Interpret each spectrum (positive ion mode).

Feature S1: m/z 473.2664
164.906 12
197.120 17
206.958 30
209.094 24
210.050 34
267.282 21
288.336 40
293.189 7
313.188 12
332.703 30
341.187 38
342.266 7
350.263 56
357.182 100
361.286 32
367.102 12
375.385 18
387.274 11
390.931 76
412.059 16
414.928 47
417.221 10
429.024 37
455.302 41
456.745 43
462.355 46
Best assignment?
Ion formula probably C26H37N2O6+. Much of the strong signal is not assigned to this ion. Eluted at 1.0 min.

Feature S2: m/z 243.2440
212.202 100 C13H26NO+ loss of CH5N
212.233 2
226.082 1
226.217 13 C14H28NO+ loss of NH3
243.244 65 precursor
Best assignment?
Likely formula C14H30N2O ([M+H]+, ion C14H31N2O+). Eluted at 4.3 min.
Possible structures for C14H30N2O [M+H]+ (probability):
N-[3-(methylamino)propyl]decanamide, CCCCCCCCCC(=O)NCCCNC (in silico), p=0.10
N-methyl-N-[2-(methylamino)ethyl]decanamide, CCCCCCCCCC(=O)N(C)CCNC, p=0.04
N-(4-aminobutyl)decanamide, CCCCCCCCCC(=O)NCCCCN (in silico), p=0.03
none of these, p=0.83

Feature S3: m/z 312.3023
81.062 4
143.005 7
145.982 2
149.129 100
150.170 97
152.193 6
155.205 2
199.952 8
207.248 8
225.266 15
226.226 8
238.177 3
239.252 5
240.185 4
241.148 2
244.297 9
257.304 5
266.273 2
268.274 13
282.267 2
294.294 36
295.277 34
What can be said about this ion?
Mass differences fit NH3 to 295.277. Formula: undetermined. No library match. Eluted at 4.4 min.

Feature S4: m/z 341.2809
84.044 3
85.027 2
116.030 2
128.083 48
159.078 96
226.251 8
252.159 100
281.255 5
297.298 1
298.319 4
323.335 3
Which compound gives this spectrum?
The ion is C19H37N2O3+. This scan alone may not settle the call. Much of the strong signal is not assigned to this ion. Eluted at 7.2 min.

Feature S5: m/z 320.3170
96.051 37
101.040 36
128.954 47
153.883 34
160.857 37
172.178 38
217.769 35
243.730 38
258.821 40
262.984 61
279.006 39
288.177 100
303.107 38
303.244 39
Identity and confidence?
Ion formula probably C18H42NO3+. Another ion of the same compound would help confirm this. Eluted at 10.1 min.

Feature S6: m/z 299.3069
99.092 1
268.264 62 C17H34NO+ loss of CH5N
282.280 12 C18H36NO+ loss of NH3
299.307 100 precursor
What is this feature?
Likely formula C18H38N2O ([M+H]+, ion C18H39N2O+). Eluted at 11.7 min.

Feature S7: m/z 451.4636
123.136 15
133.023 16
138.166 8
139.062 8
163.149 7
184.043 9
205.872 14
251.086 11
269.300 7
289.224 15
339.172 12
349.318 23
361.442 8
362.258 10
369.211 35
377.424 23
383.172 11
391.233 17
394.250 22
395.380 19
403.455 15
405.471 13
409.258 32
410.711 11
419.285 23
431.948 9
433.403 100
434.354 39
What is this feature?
Low-mass fragments fit 163.149 C12H19+, 139.062 C5H7N4O+. Formula: undetermined. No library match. Eluted at 13.1 min.

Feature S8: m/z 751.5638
91.054 1
93.070 6 C7H9+
95.086 12 C7H11+
105.070 2
107.086 4 C8H11+
109.102 6 C8H13+
119.086 3
121.102 7 C9H13+
123.118 3
129.055 2
131.086 2
133.102 4
135.117 5 C10H15+
147.117 2
149.133 3
159.117 2
161.133 2
173.133 2
184.074 8
185.077 2
186.079 2
266.286 10
271.243 2
292.302 4
363.291 33 C23H39O3+
364.262 17 C22H36O4+•
389.307 100 C25H41O3+
390.278 7
Which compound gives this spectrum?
A weak lead: PA O-41:5, C44H79O7P, [M+H]+. Eluted at 21.4 min.

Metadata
Sample origin: Homo sapiens
MS platform: LTQ Orbitrap Velos
Preparation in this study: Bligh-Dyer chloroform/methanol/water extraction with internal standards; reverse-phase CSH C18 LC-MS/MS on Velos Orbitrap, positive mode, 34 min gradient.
Run details: material: cells; strain: HEK293T; time: 48 h; treatment: GFP plasmid
Data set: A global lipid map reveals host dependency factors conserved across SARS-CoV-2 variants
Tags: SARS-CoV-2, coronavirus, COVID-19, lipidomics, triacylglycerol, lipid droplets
